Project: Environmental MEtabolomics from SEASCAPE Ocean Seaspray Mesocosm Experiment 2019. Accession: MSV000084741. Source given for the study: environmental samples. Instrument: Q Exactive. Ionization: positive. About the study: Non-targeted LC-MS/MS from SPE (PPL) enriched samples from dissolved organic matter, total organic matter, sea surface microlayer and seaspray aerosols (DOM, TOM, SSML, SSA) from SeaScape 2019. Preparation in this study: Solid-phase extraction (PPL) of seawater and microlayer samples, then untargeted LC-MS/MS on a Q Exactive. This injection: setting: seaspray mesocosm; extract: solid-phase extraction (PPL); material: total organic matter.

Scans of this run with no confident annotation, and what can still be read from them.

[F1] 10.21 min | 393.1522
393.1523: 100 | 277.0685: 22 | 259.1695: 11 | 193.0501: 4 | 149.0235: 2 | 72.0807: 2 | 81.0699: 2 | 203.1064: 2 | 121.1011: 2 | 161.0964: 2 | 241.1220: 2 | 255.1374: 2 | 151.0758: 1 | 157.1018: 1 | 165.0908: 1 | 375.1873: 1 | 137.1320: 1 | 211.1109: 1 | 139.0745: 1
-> Peaks explained: 277.0685 C12H14NaO6+, 203.1064 C13H15O2+, 193.0501 C10H9O4+, 149.0235 C8H5O3+, 121.1011 C9H13+, 81.0699 C6H9+. Ion C18H26NaO8+, likely [M+Na]+ of C18H26O8; structure open.

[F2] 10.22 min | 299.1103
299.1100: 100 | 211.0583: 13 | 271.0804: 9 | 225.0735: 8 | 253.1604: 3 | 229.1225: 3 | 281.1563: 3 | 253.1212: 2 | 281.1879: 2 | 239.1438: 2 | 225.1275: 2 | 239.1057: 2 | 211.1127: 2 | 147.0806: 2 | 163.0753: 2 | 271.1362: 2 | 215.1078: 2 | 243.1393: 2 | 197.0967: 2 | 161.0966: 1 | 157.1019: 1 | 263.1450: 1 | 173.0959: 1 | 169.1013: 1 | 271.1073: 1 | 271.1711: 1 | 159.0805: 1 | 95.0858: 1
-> [M+Na]+ of C12H20O7; best candidate, uncertain: Triethyl citrate, CCOC(=O)CC(O)(CC(=O)OCC)C(=O)OCC.

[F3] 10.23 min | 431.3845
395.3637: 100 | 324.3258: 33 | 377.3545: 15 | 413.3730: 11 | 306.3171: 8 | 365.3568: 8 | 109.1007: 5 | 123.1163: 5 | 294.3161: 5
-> Ion C24H51N2O4+, likely [M+H]+ of C24H50N2O4; structure open.

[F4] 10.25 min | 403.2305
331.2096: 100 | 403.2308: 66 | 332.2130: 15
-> Ion C18H36NaO8+, likely [M+Na]+ of C18H36O8; structure open.
Candidates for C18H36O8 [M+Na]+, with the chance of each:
  CC(O)COC(C)COC(C)COC(C)COC(C)COCCC(=O)O 30%
  CCC(C)COCCOCCOCCOCCOCCOCCC(=O)O 12%
  CC(O)COC(C)COC(C)COC(C)COC(C)COC(C)C(=O)O (in silico) 3%
  none of these 55%

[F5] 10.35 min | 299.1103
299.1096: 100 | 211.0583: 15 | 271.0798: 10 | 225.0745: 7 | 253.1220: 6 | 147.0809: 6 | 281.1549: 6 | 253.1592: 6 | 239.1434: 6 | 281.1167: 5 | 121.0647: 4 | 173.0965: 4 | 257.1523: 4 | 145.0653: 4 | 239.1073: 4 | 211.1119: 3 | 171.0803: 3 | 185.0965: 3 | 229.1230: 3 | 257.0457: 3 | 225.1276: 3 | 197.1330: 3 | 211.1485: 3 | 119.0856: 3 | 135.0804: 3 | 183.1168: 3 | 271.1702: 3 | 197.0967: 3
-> The ion is C12H20NaO7+. This scan alone may not settle the call.

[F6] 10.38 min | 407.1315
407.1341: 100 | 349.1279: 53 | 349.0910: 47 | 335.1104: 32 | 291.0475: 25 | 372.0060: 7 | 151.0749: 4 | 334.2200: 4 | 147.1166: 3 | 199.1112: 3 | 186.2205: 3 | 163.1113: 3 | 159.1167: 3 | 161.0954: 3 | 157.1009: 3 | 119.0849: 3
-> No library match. Candidate ion formulas, none certain: C18H24NaO9+, score 0.74. The first would be C18H24O9 as [M+Na]+. Low-mass fragments fit 163.1113 C11H15O+, 159.1167 C12H15+, 147.1166 C11H15+.

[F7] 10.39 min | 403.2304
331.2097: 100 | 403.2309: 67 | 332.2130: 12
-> Ion C18H36NaO8+, likely [M+Na]+ of C18H36O8; structure open.
Candidates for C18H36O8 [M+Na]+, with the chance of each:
  CC(O)COC(C)COC(C)COC(C)COC(C)COCCC(=O)O 30%
  CCC(C)COCCOCCOCCOCCOCCOCCC(=O)O 12%
  CC(O)COC(C)COC(C)COC(C)COC(C)COC(C)C(=O)O (in silico) 3%
  none of these 55%

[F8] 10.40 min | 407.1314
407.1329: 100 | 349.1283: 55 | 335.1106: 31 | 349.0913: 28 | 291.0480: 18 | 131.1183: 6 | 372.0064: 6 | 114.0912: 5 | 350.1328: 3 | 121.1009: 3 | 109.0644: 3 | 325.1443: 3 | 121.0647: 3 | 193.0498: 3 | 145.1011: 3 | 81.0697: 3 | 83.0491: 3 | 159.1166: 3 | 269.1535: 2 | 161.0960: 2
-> Ion C18H24NaO9+, likely [M+Na]+ of C18H24O9; structure open.

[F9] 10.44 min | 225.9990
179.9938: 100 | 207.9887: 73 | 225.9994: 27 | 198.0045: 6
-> Likely 2-(1,3-benzothiazol-2-ylsulfanyl)acetic acid, O=C(O)CSc1nc2ccccc2s1 (C9H7NO2S2, [M+H]+). Likely class: Benzothiazoles.
Candidates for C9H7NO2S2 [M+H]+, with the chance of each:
  2-(1,3-benzothiazol-2-ylsulfanyl)acetic acid, O=C(O)CSc1nc2ccccc2s1 79%
  none of these 21%

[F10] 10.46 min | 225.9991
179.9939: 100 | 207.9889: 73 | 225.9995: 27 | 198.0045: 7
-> Assigned ions: 207.9889 C9H6NOS2+, 198.0045 C8H8NOS2+, 179.9939 C8H6NS2+. Likely 2-(1,3-benzothiazol-2-ylsulfanyl)acetic acid, O=C(O)CSc1nc2ccccc2s1 (C9H7NO2S2, [M+H]+). Likely class: Benzothiazoles.
Candidates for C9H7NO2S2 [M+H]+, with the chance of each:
  2-(1,3-benzothiazol-2-ylsulfanyl)acetic acid, O=C(O)CSc1nc2ccccc2s1 79%
  none of these 21%

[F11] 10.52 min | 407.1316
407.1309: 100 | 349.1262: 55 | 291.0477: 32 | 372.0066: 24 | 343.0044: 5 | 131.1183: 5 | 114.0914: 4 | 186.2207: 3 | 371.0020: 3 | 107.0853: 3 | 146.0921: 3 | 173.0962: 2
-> Ion formula probably C18H24NaO9+. This scan alone may not settle the call.

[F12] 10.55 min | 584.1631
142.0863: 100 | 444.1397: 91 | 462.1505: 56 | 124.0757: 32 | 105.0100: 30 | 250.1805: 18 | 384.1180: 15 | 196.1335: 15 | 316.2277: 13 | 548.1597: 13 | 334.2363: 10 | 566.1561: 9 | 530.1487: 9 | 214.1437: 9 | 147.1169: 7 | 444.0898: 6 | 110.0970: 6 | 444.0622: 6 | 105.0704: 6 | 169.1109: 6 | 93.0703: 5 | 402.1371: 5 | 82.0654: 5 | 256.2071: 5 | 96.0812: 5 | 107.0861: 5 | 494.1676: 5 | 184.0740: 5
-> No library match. No formula scored well. Low-mass fragments fit 147.1169 C11H15+, 142.0863 C7H12NO2+, 124.0757 C7H10NO+.

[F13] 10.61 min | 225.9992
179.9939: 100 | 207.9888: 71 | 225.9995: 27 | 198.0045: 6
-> Likely 2-(1,3-benzothiazol-2-ylsulfanyl)acetic acid, O=C(O)CSc1nc2ccccc2s1 (C9H7NO2S2, [M+H]+). Likely class: Benzothiazoles.
Candidates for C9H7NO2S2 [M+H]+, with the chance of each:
  2-(1,3-benzothiazol-2-ylsulfanyl)acetic acid, O=C(O)CSc1nc2ccccc2s1 79%
  none of these 21%

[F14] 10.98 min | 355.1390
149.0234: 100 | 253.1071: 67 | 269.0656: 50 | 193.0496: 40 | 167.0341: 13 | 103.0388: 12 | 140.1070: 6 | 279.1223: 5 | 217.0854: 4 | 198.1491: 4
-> Ion C17H23O8+, likely [M+H]+ of C17H22O8; structure open. Likely class: Benzene and substituted derivatives.

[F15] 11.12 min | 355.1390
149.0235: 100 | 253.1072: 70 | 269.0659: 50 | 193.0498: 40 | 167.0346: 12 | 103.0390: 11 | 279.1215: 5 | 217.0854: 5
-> Ion C17H23O8+, likely [M+H]+ of C17H22O8; structure open. Likely class: Benzene and substituted derivatives.

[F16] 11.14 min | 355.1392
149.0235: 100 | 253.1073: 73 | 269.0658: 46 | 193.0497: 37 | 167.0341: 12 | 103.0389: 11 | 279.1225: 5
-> Ion C17H23O8+, likely [M+H]+ of C17H22O8; structure open. Likely class: Benzene and substituted derivatives.

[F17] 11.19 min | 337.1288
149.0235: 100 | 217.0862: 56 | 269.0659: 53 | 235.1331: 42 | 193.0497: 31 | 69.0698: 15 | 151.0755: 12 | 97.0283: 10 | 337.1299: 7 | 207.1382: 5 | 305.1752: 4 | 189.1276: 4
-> Ion C17H21O7+, likely [M+H]+ of C17H20O7; structure open. Likely class: Benzene and substituted derivatives.

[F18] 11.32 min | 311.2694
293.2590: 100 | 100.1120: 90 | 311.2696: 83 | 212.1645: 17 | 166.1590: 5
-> [M+H]+ of C18H34N2O2; best candidate, uncertain: 1,8-diazacycloicosane-9,20-dione, O=C1CCCCCCCCCCC(=O)NCCCCCCN1.
Candidates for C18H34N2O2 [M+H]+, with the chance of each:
  1,8-diazacycloicosane-9,20-dione, O=C1CCCCCCCCCCC(=O)NCCCCCCN1 52%
  none of these 48%

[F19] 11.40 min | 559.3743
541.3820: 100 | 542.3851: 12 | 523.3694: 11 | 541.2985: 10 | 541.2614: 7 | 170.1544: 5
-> Ion formula probably C32H51N2O6+. This scan alone may not settle the call.
